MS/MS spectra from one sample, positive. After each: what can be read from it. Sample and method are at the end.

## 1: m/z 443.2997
{55.0547, 23.0} [C4H7+] {57.0703, 19.8} [C4H9+] {67.0546, 31.5} [C5H7+]
{69.0702, 52.4} [C5H9+] {71.0494, 10.6} [C4H7O+] {71.0858, 11.9} [C5H11+]
{73.0287, 11.8} [C3H5O2+] {79.0543, 6.0} [C6H7+] {81.0700, 83.8} [C6H9+]
{83.0856, 70.7} [C6H11+] {85.0286, 9.7} [C4H5O2+] {85.0650, 6.2} [C5H9O+]
{85.1013, 6.6} [C6H13+] {89.0598, 8.2} {93.0701, 5.4} [C7H9+]
{95.0855, 100.0} [C7H11+] {97.1012, 93.8} [C7H13+] {107.0856, 5.4} [C8H11+]
{109.1012, 72.2} [C8H13+] {111.1168, 43.6} [C8H15+] {119.0858, 7.2} [C9H11+]
{121.1012, 6.6} {123.1168, 34.9} [C9H15+] {125.1324, 8.9} [C9H17+]
{137.1324, 20.2} [C10H17+] {141.0183, 17.7} [C6H5O4+] {147.1166, 5.6} [C11H15+]
{149.1327, 5.3} [C11H17+] {151.1481, 8.7} [C11H19+] {159.0289, 8.8} [C6H7O5+]
{165.0910, 6.7} [C10H13O2+] {249.2579, 7.3} [C18H33+] {267.2675, 9.7} [C18H35O+]
{285.2783, 28.1} [C18H37O2+] {420.1725, 5.7} {443.3046, 5.5} [C24H43O7+ (precursor)]
Interpretation: C24H43O7+; most likely C24H42O7 as [M+H]+. No structure assigned. Estimated probability 0.71. RT 5.5 min.
Ranked candidates for C24H42O7 [M+H]+: 0.20 Ascorbyl stearate, CCCCCCCCCCCCCCCCCC(=O)OCC(O)C1OC(=O)C(O)=C1O | 0.80 other

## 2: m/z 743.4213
{67.0547, 6.4} [C5H7+] {79.0545, 6.6} [C6H7+] {81.0700, 13.5} [C6H9+]
{83.0854, 6.0} [C6H11+] {87.0440, 11.3} [C4H7O2+] {89.0597, 22.7} [C4H9O2+]
{91.0540, 8.2} [C7H7+] {93.0698, 10.2} [C7H9+] {95.0856, 14.1} [C7H11+]
{105.0697, 9.3} [C8H9+] {107.0855, 8.4} [C8H11+] {119.0855, 9.3} [C9H11+]
{121.1010, 7.8} {133.0860, 13.7} {135.1166, 10.9} [C10H15+]
{161.1326, 6.7} [C12H17+] {175.1483, 8.2} [C13H19+] {201.1638, 15.5} [C15H21+]
{357.2788, 9.8} [C24H37O2+] {387.1521, 8.3} {395.2261, 72.5} [C18H35O9+]
{405.1623, 6.5} {413.2364, 100.0} [C18H37O10+] {414.2383, 9.5}
{415.2831, 15.7} [C24H40NaO4+] {416.2847, 15.5} {431.2477, 49.0} [C18H39O11+]
{449.2570, 39.8} {707.4013, 14.0} {725.4138, 5.7}
Interpretation: C36H64NaO14+; most likely C18H32O7 as [2M+Na]+. No structure assigned. Another ion of the same compound would help confirm this. Estimated probability 0.74. RT 5.6 min.

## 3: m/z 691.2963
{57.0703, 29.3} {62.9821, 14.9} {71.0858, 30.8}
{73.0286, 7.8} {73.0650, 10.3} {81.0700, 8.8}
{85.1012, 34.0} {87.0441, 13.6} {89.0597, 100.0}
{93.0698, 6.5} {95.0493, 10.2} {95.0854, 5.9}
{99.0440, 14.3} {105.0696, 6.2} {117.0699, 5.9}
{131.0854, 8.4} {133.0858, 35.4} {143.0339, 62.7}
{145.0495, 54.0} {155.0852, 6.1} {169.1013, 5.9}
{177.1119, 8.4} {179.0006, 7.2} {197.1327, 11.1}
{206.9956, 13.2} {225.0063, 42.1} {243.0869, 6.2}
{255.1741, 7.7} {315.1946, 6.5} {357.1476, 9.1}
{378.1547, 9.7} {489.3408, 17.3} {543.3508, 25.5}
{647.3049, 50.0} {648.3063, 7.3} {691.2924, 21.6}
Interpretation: Small ions: 169.1013 C13H13+, 155.0852 C12H11+, 143.0339 C6H7O4+, 131.0854 C10H11+, 117.0699 C9H9+, 105.0696 C8H9+, 99.0440 C5H7O2+, 95.0854 C7H11+, 95.0493 C6H7O+, 93.0698 C7H9+, 89.0597 C4H9O2+, 87.0441 C4H7O2+, 85.1012 C6H13+, 81.0700 C6H9+, 73.0650 C4H9O+, 73.0286 C3H5O2+, 71.0858 C5H11+, 57.0703 C4H9+. Possible markers: 89.0597 (polyethylene glycol unit). RT 5.4 min.

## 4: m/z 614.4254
{57.0704, 9.3} [C4H9+] {67.0547, 8.3} [C5H7+] {69.0338, 29.4} [C4H5O+]
{69.0702, 9.0} [C5H9+] {71.0860, 8.6} [C5H11+] {73.0287, 9.5} [C3H5O2+]
{79.0544, 9.6} [C6H7+] {81.0699, 18.0} [C6H9+] {83.0857, 9.2} [C6H11+]
{87.0441, 17.3} [C4H7O2+] {89.0598, 45.1} {91.0543, 13.9} [C7H7+]
{93.0700, 13.0} [C7H9+] {95.0855, 21.4} [C7H11+] {105.0700, 10.0} [C8H9+]
{107.0855, 10.2} [C8H11+] {109.1012, 19.8} [C8H13+] {119.0855, 16.3} [C9H11+]
{121.1011, 9.7} {123.1168, 10.4} [C9H15+] {129.0700, 10.5} [C10H9+]
{131.0853, 12.7} [C10H11+] {133.0860, 24.0} {135.1166, 10.6} [C10H15+]
{141.0182, 30.0} [C6H5O4+] {147.1168, 8.8} [C11H15+] {157.1015, 8.5} [C12H13+]
{175.1115, 10.6} [C12H15O+] {177.1128, 10.0} {189.1639, 9.5} [C14H21+]
{203.1791, 16.6} [C15H23+] {215.1801, 19.2} [C16H23+] {255.2103, 14.0} [C19H27+]
{367.3362, 100.0} {368.3397, 14.2} {385.3477, 15.4} [C27H45O+]
Interpretation: C33H60NO9+; most likely C33H56O9 as [M+NH4]+. No structure assigned. Estimated probability 0.93. RT 5.7 min.

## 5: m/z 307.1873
{57.0703, 7.8} [C4H9+] {67.0545, 3.1} [C5H7+] {69.0701, 2.1} [C5H9+]
{71.0858, 9.5} [C5H11+] {79.0544, 2.4} [C6H7+] {81.0699, 3.0} [C6H9+]
{84.9599, 1.4} {89.0597, 24.2} {91.0542, 2.0} [C7H7+]
{93.0699, 3.1} [C7H9+] {95.0855, 2.6} [C7H11+] {98.9753, 9.8}
{105.0697, 1.5} [C8H9+] {107.0703, 1.3} [C4H11O3+] {107.0857, 1.2} [C8H11+]
{116.9859, 9.7} {117.0700, 3.4} [C9H9+] {119.0855, 2.3} [C9H11+]
{131.0854, 7.2} [C10H11+] {132.0890, 1.2} {133.0859, 7.2}
{134.9963, 9.4} {145.1010, 3.4} [C11H13+] {153.0072, 1.0}
{173.1324, 7.8} [C13H17+] {174.1362, 1.3} {175.0699, 5.7}
{177.0072, 6.7} {177.1125, 1.3} {184.0752, 1.3}
{195.0179, 1.9} {195.1225, 2.6} {196.0750, 1.2}
{205.0803, 2.7} {249.1823, 11.2} [C14H26NaO2+ (C2H2O2 lost)] {307.1879, 100.0} [C16H28NaO4+ (precursor)]
Interpretation: Best ion formula, uncertain: C16H28NaO4+. Another ion of the same compound would help confirm this. Estimated probability 0.64. RT 5.4 min.

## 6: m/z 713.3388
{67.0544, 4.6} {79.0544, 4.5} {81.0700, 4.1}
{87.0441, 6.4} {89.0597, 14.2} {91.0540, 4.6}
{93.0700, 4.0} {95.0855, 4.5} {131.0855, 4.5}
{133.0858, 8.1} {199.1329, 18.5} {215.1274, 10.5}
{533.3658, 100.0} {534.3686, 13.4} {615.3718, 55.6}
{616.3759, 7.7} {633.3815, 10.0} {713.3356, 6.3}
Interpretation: Formula candidates: C36H57O10S2+ 0.11. Precursor loses SO3 to 633.3815. Small ions: 89.0597 C4H9O2+, 87.0441 C4H7O2+. RT 5.4 min.

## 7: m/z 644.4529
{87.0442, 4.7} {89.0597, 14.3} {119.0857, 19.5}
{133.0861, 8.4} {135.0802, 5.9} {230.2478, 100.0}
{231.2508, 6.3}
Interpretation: Formula candidates: C38H62NO7+ 0.50. Small ions: 135.0802 C9H11O+, 119.0857 C9H11+, 89.0597 C4H9O2+. RT 5.5 min.

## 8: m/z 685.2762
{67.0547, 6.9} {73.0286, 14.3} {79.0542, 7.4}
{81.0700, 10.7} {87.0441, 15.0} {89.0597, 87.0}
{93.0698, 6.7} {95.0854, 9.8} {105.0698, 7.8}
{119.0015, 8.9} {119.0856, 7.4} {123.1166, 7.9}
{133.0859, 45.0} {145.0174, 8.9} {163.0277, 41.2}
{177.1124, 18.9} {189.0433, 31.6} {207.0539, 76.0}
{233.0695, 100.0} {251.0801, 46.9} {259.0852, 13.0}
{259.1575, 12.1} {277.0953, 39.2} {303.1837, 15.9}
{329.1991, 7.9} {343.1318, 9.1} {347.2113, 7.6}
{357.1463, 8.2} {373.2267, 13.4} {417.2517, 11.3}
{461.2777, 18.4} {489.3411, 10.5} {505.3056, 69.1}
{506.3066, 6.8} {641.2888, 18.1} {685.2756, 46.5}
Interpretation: Precursor loses CO2 to 641.2888. Small ions: 123.1166 C9H15+, 119.0856 C9H11+, 105.0698 C8H9+, 95.0854 C7H11+, 93.0698 C7H9+, 89.0597 C4H9O2+, 87.0441 C4H7O2+, 81.0700 C6H9+, 79.0542 C6H7+, 73.0286 C3H5O2+, 67.0547 C5H7+. Possible markers: 89.0597 (polyethylene glycol unit). RT 5.4 min.

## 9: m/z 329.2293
{55.0547, 1.8} [C4H7+] {57.0703, 1.5} [C4H9+] {60.0812, 1.9}
{67.0545, 7.5} [C5H7+] {69.0701, 3.8} [C5H9+] {71.0494, 1.3} [C4H7O+]
{79.0544, 9.3} [C6H7+] {81.0700, 15.8} [C6H9+] {83.0856, 3.4} [C6H11+]
{85.0285, 19.7} [C4H5O2+] {85.0648, 2.1} [C5H9O+] {89.0597, 2.4} [C4H9O2+]
{91.0543, 1.7} [C7H7+] {93.0699, 21.5} [C7H9+] {95.0855, 7.5} [C7H11+]
{107.0855, 20.8} [C8H11+] {109.1011, 3.3} [C8H13+] {119.0852, 1.3} [C9H11+]
{121.1011, 10.9} {135.1169, 2.2} [C10H15+] {149.1325, 28.6} [C11H17+]
{150.1358, 1.5} {265.2168, 1.3} {271.1894, 1.6}
{311.2025, 1.4} {329.2295, 100.0} [C16H34NaO5+ (precursor)]
Interpretation: Best ion formula, uncertain: C16H34NaO5+. Another ion of the same compound would help confirm this. Estimated probability 0.72. RT 5.4 min.

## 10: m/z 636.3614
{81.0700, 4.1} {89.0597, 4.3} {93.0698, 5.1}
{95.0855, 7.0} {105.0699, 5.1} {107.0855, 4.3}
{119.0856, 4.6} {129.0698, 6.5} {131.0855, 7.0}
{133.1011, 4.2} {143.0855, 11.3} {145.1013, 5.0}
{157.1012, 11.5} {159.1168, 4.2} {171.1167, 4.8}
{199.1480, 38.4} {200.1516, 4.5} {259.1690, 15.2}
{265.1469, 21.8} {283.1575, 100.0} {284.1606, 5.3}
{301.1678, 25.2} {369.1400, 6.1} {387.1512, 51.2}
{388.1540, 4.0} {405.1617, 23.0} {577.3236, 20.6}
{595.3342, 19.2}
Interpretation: Formula candidates: C34H51N3NaO7+ 0.49. Small ions: 157.1012 C12H13+, 145.1013 C11H13+, 143.0855 C11H11+, 131.0855 C10H11+, 129.0698 C10H9+, 105.0699 C8H9+, 95.0855 C7H11+, 93.0698 C7H9+. RT 5.7 min.

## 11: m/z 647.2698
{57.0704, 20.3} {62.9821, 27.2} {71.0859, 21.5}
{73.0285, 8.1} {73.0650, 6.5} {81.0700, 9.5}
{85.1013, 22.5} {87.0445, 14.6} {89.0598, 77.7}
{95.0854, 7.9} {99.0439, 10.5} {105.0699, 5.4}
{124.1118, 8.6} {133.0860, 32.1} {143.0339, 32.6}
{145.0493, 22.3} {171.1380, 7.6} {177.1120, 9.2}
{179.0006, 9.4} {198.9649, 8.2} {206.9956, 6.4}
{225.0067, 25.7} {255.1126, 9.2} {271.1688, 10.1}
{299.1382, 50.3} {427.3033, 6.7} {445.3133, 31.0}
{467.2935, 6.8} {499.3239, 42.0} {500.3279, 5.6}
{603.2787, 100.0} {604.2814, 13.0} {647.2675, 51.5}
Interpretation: Precursor loses CO2 to 603.2787. Small ions: 171.1380 C10H19O2+, 143.0339 C6H7O4+, 124.1118 C8H14N+, 105.0699 C8H9+, 99.0439 C5H7O2+, 95.0854 C7H11+, 89.0598 C4H9O2+, 87.0445 C4H7O2+, 85.1013 C6H13+, 81.0700 C6H9+, 73.0650 C4H9O+, 73.0285 C3H5O2+, 71.0859 C5H11+, 57.0704 C4H9+. Possible markers: 89.0598 (polyethylene glycol unit). RT 5.4 min.

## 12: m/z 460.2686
{81.0700, 5.3} [C6H9+] {85.0285, 14.6} [C4H5O2+] {89.0597, 13.2}
{95.0856, 5.9} [C7H11+] {97.1012, 4.0} [C7H13+] {107.0855, 7.3} [C8H11+]
{119.0855, 100.0} [C9H11+] {120.0891, 6.1} {133.0860, 6.0}
{135.0804, 23.1} [C9H11O+] {390.1875, 9.6} {391.1844, 12.1}
{413.2029, 14.8} {414.1993, 24.1} {415.2091, 5.3}
{419.1174, 4.1} {437.1284, 20.9} {455.1386, 4.2}
Interpretation: Best ion formula, uncertain: C27H34N5O2+. A better scan would help confirm this. Estimated probability 0.73. RT 5.5 min.
Ranked candidates for C27H33N5O2 [M+H]+: 0.22 CN1CCC(N2CCN(C(=O)C(NC(=O)c3ccc4cc[nH]c4c3)c3ccccc3)CC2)CC1 | 0.78 other

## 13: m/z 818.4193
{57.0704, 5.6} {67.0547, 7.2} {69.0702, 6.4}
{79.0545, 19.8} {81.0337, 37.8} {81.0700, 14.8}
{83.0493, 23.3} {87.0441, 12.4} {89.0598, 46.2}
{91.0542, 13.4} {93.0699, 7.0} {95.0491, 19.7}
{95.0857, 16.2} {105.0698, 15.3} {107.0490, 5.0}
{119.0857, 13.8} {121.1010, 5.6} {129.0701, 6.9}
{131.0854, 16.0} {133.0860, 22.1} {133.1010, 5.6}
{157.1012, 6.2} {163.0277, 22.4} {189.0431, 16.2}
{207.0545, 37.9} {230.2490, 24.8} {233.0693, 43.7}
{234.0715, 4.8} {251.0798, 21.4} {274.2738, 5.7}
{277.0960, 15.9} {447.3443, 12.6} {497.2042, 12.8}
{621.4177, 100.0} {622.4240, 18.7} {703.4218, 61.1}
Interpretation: Small ions: 157.1012 C12H13+, 131.0854 C10H11+, 129.0701 C10H9+, 119.0857 C9H11+, 105.0698 C8H9+, 95.0857 C7H11+, 95.0491 C6H7O+, 93.0699 C7H9+, 91.0542 C7H7+, 89.0598 C4H9O2+, 87.0441 C4H7O2+, 83.0493 C5H7O+, 81.0700 C6H9+, 81.0337 C5H5O+, 79.0545 C6H7+, 69.0702 C5H9+, 67.0547 C5H7+, 57.0704 C4H9+. Possible markers: 89.0598 (polyethylene glycol unit). RT 5.5 min.

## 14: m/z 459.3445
{55.0547, 5.2} [C4H7+] {57.0703, 13.8} [C4H9+] {60.0812, 5.7}
{67.0546, 12.9} [C5H7+] {69.0700, 8.8} [C5H9+] {71.0857, 9.9} [C5H11+]
{73.0286, 7.2} [C3H5O2+] {81.0700, 16.9} [C6H9+] {83.0857, 6.4} [C6H11+]
{85.0285, 23.0} [C4H5O2+] {87.0443, 8.2} [C4H7O2+] {89.0597, 61.4}
{93.0698, 7.2} [C7H9+] {95.0855, 18.6} [C7H11+] {107.0852, 9.8} [C8H11+]
{109.1012, 10.3} [C8H13+] {119.0855, 9.1} [C9H11+] {121.1009, 8.6}
{123.1166, 7.0} [C9H15+] {133.0859, 39.4} {133.1013, 6.0}
{135.1167, 7.7} [C10H15+] {147.1169, 5.3} [C11H15+] {149.1330, 8.2} [C11H17+]
{159.0288, 5.9} {165.0910, 100.0} [C10H13O2+] {177.1122, 5.6}
{283.1584, 12.4} {301.1676, 7.0} {389.1837, 32.8}
{390.1852, 23.0} {391.1847, 8.4} {412.2031, 12.5}
{413.2023, 9.4} {447.3464, 5.0} {459.3426, 27.7} [C29H47O4+ (precursor)]
Interpretation: Best ion formula, uncertain: C29H47O4+. A better scan would help confirm this. Estimated probability 0.78. RT 5.7 min.

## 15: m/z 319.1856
{55.0547, 26.5} [C4H7+] {56.0500, 35.3} [C3H6N+] {56.0625, 15.0}
{67.0546, 10.7} [C5H7+] {69.0702, 5.6} [C5H9+] {71.0494, 7.6} [C4H7O+]
{81.0700, 26.6} [C6H9+] {82.0777, 5.2} {83.0493, 36.2} [C5H7O+]
{83.0856, 16.0} [C6H11+] {84.0445, 81.5} [C4H6NO+] {85.0649, 12.3} [C5H9O+]
{86.0601, 27.0} [C4H8NO+] {93.0699, 6.5} [C7H9+] {95.0855, 9.2} [C7H11+]
{97.1012, 6.8} [C7H13+] {99.0804, 10.0} [C6H11O+] {107.0855, 29.7} [C8H11+]
{109.1012, 6.6} [C8H13+] {112.0883, 7.8} {115.0389, 11.3} [C5H7O3+]
{121.1012, 7.0} {122.1090, 31.8} {123.1168, 100.0} [C9H15+]
{124.0756, 4.9} [C7H10NO+] {124.1202, 4.8} {125.0961, 47.8} [C8H13O+]
{139.1117, 6.6} [C9H15O+] {140.1196, 12.9} {163.1482, 24.5} [C12H19+]
{164.1517, 6.0} {170.1176, 22.2} [C9H16NO2+] {181.1587, 25.0} [C12H21O+]
{182.1619, 6.2} {241.1798, 5.4} {256.2633, 16.0}
Interpretation: C14H27N2O6+; most likely C14H23NO6 as [M+NH4]+. No structure assigned. Class: Fatty Acyls. Another ion of the same compound would help confirm this. Estimated probability 0.90. RT 5.5 min.

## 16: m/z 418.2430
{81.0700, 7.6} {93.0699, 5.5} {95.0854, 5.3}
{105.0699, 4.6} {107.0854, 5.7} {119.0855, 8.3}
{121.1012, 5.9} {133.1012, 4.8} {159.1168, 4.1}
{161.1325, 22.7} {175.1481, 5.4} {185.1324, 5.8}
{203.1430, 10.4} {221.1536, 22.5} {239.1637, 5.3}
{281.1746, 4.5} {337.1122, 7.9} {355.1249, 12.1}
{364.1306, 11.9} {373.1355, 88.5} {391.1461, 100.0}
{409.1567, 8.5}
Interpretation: C20H36NO8+; most likely C20H32O8 as [M+NH4]+. No structure assigned. Some main peaks are unassigned, so the spectrum may be mixed. RT 5.4 min.

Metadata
Sample origin: Homo sapiens
MS platform: Q Exactive
Study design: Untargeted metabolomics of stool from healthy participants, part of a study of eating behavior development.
Material: stool
Extract: ethanol-water (9:1)
Clinical group: healthy
Method: C18 RP-UHPLC, Q Exactive, positive mode
Title: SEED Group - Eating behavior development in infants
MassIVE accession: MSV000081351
